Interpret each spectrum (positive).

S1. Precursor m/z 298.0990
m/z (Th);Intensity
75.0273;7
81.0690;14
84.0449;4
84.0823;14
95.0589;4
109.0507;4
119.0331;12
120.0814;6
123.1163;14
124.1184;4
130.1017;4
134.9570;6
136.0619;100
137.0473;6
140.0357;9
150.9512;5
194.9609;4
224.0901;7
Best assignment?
Ion C11H16N5O3S+, likely [M+H]+ of C11H15N5O3S; structure open. Likely class: 5'-deoxyribonucleosides. RT = 137 s.
Chance of each structure for C11H15N5O3S [M+H]+: 0.21 5'-methylthioadenosine, CSCC1OC(n2cnc3c(N)ncnc32)C(O)C1O; 0.04 CSC1C(O)C(CO)OC1n1cnc2c(N)ncnc21; 0.03 CC1(n2cnc3c(N)ncnc32)OC(CO)C(O)C1S; 0.72 not listed
Annotated peaks: m/z 75.0273 C3H7S+; m/z 81.0690 C6H9+; m/z 84.0449 C4H6NO+; m/z 84.0823 C5H10N+; m/z 120.0814 C8H10N+; m/z 136.0619 C5H6N5+; m/z 137.0473 C5H5N4O+; m/z 140.0357 C6H6NO3+

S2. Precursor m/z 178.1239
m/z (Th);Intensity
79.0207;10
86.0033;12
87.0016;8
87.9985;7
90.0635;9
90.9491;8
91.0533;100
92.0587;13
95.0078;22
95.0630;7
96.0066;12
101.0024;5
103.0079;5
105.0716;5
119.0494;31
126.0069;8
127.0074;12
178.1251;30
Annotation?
Tentative composition C11H16NO+. RT = 138 s.
Annotated peaks: m/z 91.0533 C7H7+ (loss of C4H9NO); m/z 105.0716 C8H9+ (loss of C3H7NO); m/z 119.0494 C8H7O+ (loss of C3H9N); m/z 178.1251 precursor

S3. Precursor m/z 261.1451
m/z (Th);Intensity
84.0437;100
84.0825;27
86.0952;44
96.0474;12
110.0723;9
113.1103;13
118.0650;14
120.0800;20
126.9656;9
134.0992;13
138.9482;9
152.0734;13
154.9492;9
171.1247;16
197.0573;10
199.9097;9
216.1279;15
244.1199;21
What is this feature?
Ion C11H21N2O5+, likely [M+H]+ of C11H20N2O5; structure open. This scan alone may not settle the call. RT = 138 s.
Chance of each structure for C11H20N2O5 [M+H]+: 0.13 gamma-Glutamylleucine, CC(C)CC(NC(=O)CCC(N)C(=O)O)C(=O)O; 0.07 gamma-Glu-Ile, CCC(C)C(NC(=O)CCC(N)C(=O)O)C(=O)O; 0.06 Glu-Leu, CC(C)CC(NC(=O)C(N)CCC(=O)O)C(=O)O; 0.74 not listed
Annotated peaks: m/z 84.0437 C4H6NO+; m/z 84.0825 C5H10N+; m/z 86.0952 C5H12N+; m/z 118.0650 C8H8N+; m/z 120.0800 C8H10N+; m/z 244.1199 C11H18NO5+ (loss of NH3)

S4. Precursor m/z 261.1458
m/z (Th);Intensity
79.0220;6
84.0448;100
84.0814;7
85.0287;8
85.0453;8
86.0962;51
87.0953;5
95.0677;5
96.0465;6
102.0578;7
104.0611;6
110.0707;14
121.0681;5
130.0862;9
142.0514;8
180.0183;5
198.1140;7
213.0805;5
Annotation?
Ion C11H21N2O5+, likely [M+H]+ of C11H20N2O5; structure open. RT = 138 s.
Chance of each structure for C11H20N2O5 [M+H]+: 0.14 gamma-Glutamylleucine, CC(C)CC(NC(=O)CCC(N)C(=O)O)C(=O)O; 0.08 gamma-Glu-Ile, CCC(C)C(NC(=O)CCC(N)C(=O)O)C(=O)O; 0.07 Glu-Leu, CC(C)CC(NC(=O)C(N)CCC(=O)O)C(=O)O; 0.71 not listed
Annotated peaks: m/z 84.0448 C4H6NO+; m/z 84.0814 C5H10N+; m/z 85.0287 C4H5O2+; m/z 86.0962 C5H12N+; m/z 96.0465 C5H6NO+; m/z 130.0862 C6H12NO2+; m/z 142.0514 C6H8NO3+; m/z 198.1140 C10H16NO3+ (loss of CH5NO2)

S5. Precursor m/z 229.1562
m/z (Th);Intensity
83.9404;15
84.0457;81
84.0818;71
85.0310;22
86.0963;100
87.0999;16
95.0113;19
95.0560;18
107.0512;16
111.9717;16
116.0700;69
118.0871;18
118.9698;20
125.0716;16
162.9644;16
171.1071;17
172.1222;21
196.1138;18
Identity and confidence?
Ion C11H21N2O3+, likely [M+H]+ of C11H20N2O3; structure open. RT = 139 s.
Annotated peaks: m/z 84.0457 C4H6NO+; m/z 84.0818 C5H10N+; m/z 86.0963 C5H12N+; m/z 107.0512 C7H7O+; m/z 116.0700 C5H10NO2+; m/z 118.0871 C5H12NO2+; m/z 125.0716 C6H9N2O+

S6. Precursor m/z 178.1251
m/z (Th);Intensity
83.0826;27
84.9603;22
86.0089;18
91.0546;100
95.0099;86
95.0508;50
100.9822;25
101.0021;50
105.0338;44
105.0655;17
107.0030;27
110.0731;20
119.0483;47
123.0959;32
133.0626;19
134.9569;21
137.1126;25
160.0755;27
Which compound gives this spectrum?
The ion is C11H16NO+. This scan alone may not settle the call. RT = 140 s

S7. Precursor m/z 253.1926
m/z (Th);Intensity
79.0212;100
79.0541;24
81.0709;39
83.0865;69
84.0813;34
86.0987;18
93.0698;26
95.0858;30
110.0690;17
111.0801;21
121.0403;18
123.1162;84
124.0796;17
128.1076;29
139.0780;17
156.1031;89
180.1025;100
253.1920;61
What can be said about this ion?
Tentative composition C14H25N2O2+. RT = 143 s.
Annotated peaks: m/z 79.0541 C6H7+; m/z 81.0709 C6H9+; m/z 83.0865 C6H11+; m/z 84.0813 C5H10N+; m/z 93.0698 C7H9+; m/z 95.0858 C7H11+; m/z 111.0801 C7H11O+; m/z 121.0403 C6H5N2O+; m/z 123.1162 C9H15+; m/z 128.1076 C7H14NO+; m/z 156.1031 C8H14NO2+ (loss of C6H11N); m/z 180.1025 C10H14NO2+ (loss of C4H11N); m/z 253.1920 precursor

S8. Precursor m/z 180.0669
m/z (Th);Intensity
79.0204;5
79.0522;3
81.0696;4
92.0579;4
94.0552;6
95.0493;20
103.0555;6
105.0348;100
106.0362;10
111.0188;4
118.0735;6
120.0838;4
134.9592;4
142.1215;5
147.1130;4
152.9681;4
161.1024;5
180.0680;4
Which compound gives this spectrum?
The ion is C9H10NO3+. Likely class: Benzene and substituted derivatives. This scan alone may not settle the call. RT = 143 s.
Annotated peaks: m/z 95.0493 C6H7O+ (loss of C3H3NO2); m/z 103.0555 C8H7+ (loss of CH3NO3); m/z 105.0348 C7H5O+ (loss of C2H5NO2); m/z 180.0680 precursor

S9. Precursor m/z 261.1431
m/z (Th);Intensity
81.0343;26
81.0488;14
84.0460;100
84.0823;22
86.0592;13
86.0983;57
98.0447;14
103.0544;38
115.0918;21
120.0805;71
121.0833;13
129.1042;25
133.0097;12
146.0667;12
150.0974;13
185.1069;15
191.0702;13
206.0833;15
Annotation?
The ion is C11H21N2O5+. This scan alone may not settle the call. RT = 143 s.
Annotated peaks: m/z 81.0343 C5H5O+; m/z 84.0460 C4H6NO+; m/z 84.0823 C5H10N+; m/z 86.0592 C4H8NO+; m/z 86.0983 C5H12N+; m/z 103.0544 C8H7+; m/z 120.0805 C8H10N+; m/z 129.1042 C6H13N2O+

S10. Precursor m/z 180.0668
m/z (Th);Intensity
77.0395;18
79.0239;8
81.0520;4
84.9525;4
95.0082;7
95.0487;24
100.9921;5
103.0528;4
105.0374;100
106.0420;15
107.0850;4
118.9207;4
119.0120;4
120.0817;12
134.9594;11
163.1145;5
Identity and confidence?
The ion is C9H10NO3+. This scan alone may not settle the call. Some main peaks are unassigned, so the spectrum may be mixed. RT = 144 s

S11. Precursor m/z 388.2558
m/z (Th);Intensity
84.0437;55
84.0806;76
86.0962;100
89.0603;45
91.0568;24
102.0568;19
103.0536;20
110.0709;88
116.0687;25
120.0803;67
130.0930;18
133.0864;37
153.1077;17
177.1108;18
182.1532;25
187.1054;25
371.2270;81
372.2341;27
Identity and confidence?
Tentative composition C16H38NO9+. The call may need more than this one scan. RT = 145 s.
Annotated peaks: m/z 89.0603 C4H9O2+; m/z 103.0536 C8H7+; m/z 133.0864 C6H13O3+; m/z 182.1532 C11H20NO+; m/z 371.2270 C16H35O9+ (loss of NH3)

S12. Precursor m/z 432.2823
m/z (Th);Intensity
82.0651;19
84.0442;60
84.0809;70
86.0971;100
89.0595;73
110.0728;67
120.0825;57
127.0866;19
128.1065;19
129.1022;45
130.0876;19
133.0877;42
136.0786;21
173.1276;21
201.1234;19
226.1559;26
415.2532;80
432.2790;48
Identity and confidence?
The ion is C18H42NO10+. This scan alone may not settle the call. RT = 145 s.
Annotated peaks: m/z 89.0595 C4H9O2+; m/z 133.0877 C6H13O3+; m/z 415.2532 C18H39O10+ (loss of NH3); m/z 432.2790 precursor

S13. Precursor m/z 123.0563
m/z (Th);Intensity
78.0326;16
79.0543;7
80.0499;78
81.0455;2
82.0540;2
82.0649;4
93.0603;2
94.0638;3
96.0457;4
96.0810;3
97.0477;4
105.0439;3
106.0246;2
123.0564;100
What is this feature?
[M+H]+ of C6H6N2O, probably Nicotinamide, NC(=O)c1cccnc1. RT = 147 s.
Chance of each structure for C6H6N2O [M+H]+: 0.88 Nicotinamide, NC(=O)c1cccnc1; 0.12 not listed
Annotated peaks: m/z 78.0326 C5H4N+ (loss of CH3NO); m/z 80.0499 C5H6N+ (loss of HNCO); m/z 96.0457 C5H6NO+ (loss of HCN); m/z 123.0564 precursor

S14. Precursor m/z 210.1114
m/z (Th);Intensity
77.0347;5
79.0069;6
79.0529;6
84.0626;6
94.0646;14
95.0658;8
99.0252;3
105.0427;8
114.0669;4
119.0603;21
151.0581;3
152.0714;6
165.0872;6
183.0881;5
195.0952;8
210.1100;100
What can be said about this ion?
The ion is C9H17NNaO3+. This ion alone may not settle the call. RT = 148 s

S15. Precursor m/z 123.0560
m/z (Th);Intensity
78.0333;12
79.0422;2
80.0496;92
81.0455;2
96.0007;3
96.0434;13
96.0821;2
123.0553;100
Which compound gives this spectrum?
[M+H]+ of C6H6N2O, probably Nicotinamide, NC(=O)c1cccnc1. RT = 150 s.
Chance of each structure for C6H6N2O [M+H]+: 0.89 Nicotinamide, NC(=O)c1cccnc1; 0.11 not listed
Annotated peaks: m/z 78.0333 C5H4N+ (loss of CH3NO); m/z 80.0496 C5H6N+ (loss of HNCO); m/z 96.0434 C5H6NO+ (loss of HCN); m/z 123.0553 precursor

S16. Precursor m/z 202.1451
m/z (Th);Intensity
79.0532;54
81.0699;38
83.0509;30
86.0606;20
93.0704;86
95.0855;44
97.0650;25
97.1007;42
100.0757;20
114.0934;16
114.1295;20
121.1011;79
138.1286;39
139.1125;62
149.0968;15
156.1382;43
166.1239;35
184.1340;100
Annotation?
The ion is C10H20NO3+. This scan alone may not settle the call. RT = 152 s.
Annotated peaks: m/z 79.0532 C6H7+; m/z 81.0699 C6H9+; m/z 83.0509 C5H7O+; m/z 86.0606 C4H8NO+; m/z 93.0704 C7H9+; m/z 95.0855 C7H11+; m/z 97.0650 C6H9O+; m/z 97.1007 C7H13+; m/z 100.0757 C5H10NO+; m/z 114.0934 C6H12NO+ (loss of C4H8O2); m/z 114.1295 C7H16N+ (loss of C3H4O3); m/z 121.1011 C9H13+ (loss of CH7NO3); m/z 138.1286 C9H16N+ (loss of CH2O2 + H2O); m/z 139.1125 C9H15O+ (loss of CH5NO2); m/z 149.0968 C10H13O+ (loss of 2 H2O + NH3); m/z 156.1382 C9H18NO+ (loss of CH2O2); m/z 166.1239 C10H16NO+ (loss of 2 H2O); m/z 184.1340 C10H18NO2+ (loss of H2O)

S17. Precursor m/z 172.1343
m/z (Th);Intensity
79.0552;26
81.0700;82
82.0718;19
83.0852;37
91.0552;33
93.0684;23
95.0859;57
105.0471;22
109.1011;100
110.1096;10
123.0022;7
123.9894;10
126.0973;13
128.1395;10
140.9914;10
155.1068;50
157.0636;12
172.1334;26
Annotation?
The ion is C9H18NO2+. This scan alone may not settle the call. RT = 153 s.
Annotated peaks: m/z 79.0552 C6H7+ (loss of C3H11NO2); m/z 81.0700 C6H9+ (loss of C3H9NO2); m/z 83.0852 C6H11+ (loss of C3H7NO2); m/z 91.0552 C7H7+ (loss of C2H11NO2); m/z 95.0859 C7H11+ (loss of C2H7NO2); m/z 109.1011 C8H13+ (loss of CH5NO2); m/z 155.1068 C9H15O2+ (loss of NH3); m/z 172.1334 precursor

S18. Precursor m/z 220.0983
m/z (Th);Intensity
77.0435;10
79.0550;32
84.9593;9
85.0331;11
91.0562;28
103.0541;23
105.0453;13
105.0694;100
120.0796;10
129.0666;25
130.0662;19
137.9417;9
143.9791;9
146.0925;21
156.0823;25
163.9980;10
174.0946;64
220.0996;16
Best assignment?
Tentative composition C12H14NO3+. This scan alone may not settle the call. RT = 153 s.
Annotated peaks: m/z 79.0550 C6H7+; m/z 91.0562 C7H7+; m/z 103.0541 C8H7+; m/z 105.0694 C8H9+; m/z 120.0796 C8H10N+; m/z 130.0662 C9H8N+ (loss of C3H6O3); m/z 156.0823 C11H10N+ (loss of CH2O2 + H2O); m/z 220.0996 precursor

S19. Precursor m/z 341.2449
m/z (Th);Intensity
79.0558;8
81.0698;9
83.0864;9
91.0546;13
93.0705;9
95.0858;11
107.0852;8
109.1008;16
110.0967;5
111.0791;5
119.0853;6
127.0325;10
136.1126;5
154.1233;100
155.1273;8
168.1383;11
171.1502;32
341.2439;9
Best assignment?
Ion C18H33N2O4+, likely [M+H]+ of C18H32N2O4; structure open. RT = 154 s.
Annotated peaks: m/z 79.0558 C6H7+; m/z 81.0698 C6H9+; m/z 83.0864 C6H11+; m/z 91.0546 C7H7+; m/z 93.0705 C7H9+; m/z 95.0858 C7H11+; m/z 107.0852 C8H11+; m/z 109.1008 C8H13+; m/z 110.0967 C7H12N+; m/z 119.0853 C9H11+; m/z 136.1126 C9H14N+; m/z 154.1233 C9H16NO+; m/z 168.1383 C10H18NO+; m/z 171.1502 C9H19N2O+; m/z 341.2439 precursor

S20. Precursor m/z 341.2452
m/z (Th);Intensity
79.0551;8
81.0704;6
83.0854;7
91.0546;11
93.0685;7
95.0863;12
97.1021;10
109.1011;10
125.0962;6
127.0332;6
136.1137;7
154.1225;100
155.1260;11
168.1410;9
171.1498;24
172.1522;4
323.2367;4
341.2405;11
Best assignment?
Tentative composition C18H33N2O4+. RT = 155 s.
Annotated peaks: m/z 79.0551 C6H7+; m/z 81.0704 C6H9+; m/z 83.0854 C6H11+; m/z 91.0546 C7H7+; m/z 93.0685 C7H9+; m/z 95.0863 C7H11+; m/z 97.1021 C7H13+; m/z 109.1011 C8H13+; m/z 125.0962 C8H13O+; m/z 136.1137 C9H14N+; m/z 154.1225 C9H16NO+; m/z 171.1498 C9H19N2O+; m/z 323.2367 C18H31N2O3+ (loss of H2O)

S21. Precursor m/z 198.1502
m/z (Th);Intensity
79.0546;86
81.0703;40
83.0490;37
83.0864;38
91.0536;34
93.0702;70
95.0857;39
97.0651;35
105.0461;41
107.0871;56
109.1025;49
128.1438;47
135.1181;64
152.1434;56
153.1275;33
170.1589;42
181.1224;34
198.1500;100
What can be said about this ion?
The ion is C11H20NO2+. This scan alone may not settle the call. RT = 159 s.
Annotated peaks: m/z 79.0546 C6H7+; m/z 81.0703 C6H9+; m/z 83.0490 C5H7O+; m/z 83.0864 C6H11+; m/z 91.0536 C7H7+; m/z 93.0702 C7H9+; m/z 95.0857 C7H11+; m/z 97.0651 C6H9O+; m/z 107.0871 C8H11+ (loss of C3H9NO2); m/z 109.1025 C8H13+ (loss of C3H7NO2); m/z 128.1438 C8H18N+ (loss of C3H2O2); m/z 135.1181 C10H15+ (loss of CH5NO2); m/z 152.1434 C10H18N+ (loss of CH2O2); m/z 153.1275 C10H17O+ (loss of CH3NO); m/z 181.1224 C11H17O2+ (loss of NH3); m/z 198.1500 precursor

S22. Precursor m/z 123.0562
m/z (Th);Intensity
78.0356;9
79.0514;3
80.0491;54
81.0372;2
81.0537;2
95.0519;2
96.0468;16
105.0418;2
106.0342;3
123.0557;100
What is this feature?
[M+H]+ of C6H6N2O, probably Nicotinamide, NC(=O)c1cccnc1. This scan alone may not settle the call. RT = 159 s.
Chance of each structure for C6H6N2O [M+H]+: 0.79 Nicotinamide, NC(=O)c1cccnc1; 0.04 Isonicotinamide, NC(=O)c1ccncc1; 0.17 not listed
Annotated peaks: m/z 78.0356 C5H4N+ (loss of CH3NO); m/z 80.0491 C5H6N+ (loss of HNCO); m/z 123.0557 precursor

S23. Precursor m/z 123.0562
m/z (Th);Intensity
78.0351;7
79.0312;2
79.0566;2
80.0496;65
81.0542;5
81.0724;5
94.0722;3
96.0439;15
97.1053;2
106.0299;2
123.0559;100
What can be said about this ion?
[M+H]+ of C6H6N2O, probably Nicotinamide, NC(=O)c1cccnc1. Likely class: Pyridines and derivatives. RT = 160 s.
Chance of each structure for C6H6N2O [M+H]+: 0.89 Nicotinamide, NC(=O)c1cccnc1; 0.11 not listed
Annotated peaks: m/z 78.0351 C5H4N+ (loss of CH3NO); m/z 80.0496 C5H6N+ (loss of HNCO); m/z 96.0439 C5H6NO+ (loss of HCN); m/z 123.0559 precursor

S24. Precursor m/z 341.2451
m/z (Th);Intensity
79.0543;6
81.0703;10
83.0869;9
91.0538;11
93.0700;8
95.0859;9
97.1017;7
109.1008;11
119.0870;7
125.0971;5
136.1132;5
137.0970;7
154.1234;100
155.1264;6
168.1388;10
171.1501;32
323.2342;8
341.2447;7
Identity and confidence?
Ion C18H33N2O4+, likely [M+H]+ of C18H32N2O4; structure open. RT = 161 s.
Annotated peaks: m/z 79.0543 C6H7+; m/z 81.0703 C6H9+; m/z 83.0869 C6H11+; m/z 91.0538 C7H7+; m/z 93.0700 C7H9+; m/z 95.0859 C7H11+; m/z 97.1017 C7H13+; m/z 109.1008 C8H13+; m/z 119.0870 C9H11+; m/z 125.0971 C8H13O+; m/z 136.1132 C9H14N+; m/z 137.0970 C9H13O+; m/z 154.1234 C9H16NO+; m/z 168.1388 C10H18NO+; m/z 171.1501 C9H19N2O+; m/z 323.2342 C18H31N2O3+ (loss of H2O); m/z 341.2447 precursor

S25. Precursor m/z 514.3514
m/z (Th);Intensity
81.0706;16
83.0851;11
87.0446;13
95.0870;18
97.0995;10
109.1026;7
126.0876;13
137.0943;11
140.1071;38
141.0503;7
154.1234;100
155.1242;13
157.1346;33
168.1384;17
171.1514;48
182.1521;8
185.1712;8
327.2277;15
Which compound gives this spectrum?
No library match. No formula scored well. Fragments with one fitting formula: 109.1026 C8H13+, 95.0870 C7H11+, 87.0446 C4H7O2+, 83.0851 C6H11+, 81.0706 C6H9+. RT = 162 s

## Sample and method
Source: Mus musculus
Mass spectrometer: maXis
Sample: material: footpad tissue
Data set: Molecular changes associated with cutaneous leishmaniasis
Accession: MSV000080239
